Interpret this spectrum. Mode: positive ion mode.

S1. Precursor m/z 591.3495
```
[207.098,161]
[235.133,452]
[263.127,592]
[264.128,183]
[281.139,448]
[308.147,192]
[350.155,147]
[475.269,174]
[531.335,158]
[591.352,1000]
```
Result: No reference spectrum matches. Formula: undetermined. RT = 543 s

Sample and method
Sample origin: Staphylococcus aureus
Acquired on: maXis
Study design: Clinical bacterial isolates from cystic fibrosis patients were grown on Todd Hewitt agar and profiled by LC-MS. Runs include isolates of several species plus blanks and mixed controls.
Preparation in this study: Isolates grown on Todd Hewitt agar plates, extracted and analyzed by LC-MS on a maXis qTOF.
Medium: Todd Hewitt agar
Material: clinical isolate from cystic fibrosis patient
Project: CF Strains Todd Hewitt Agar
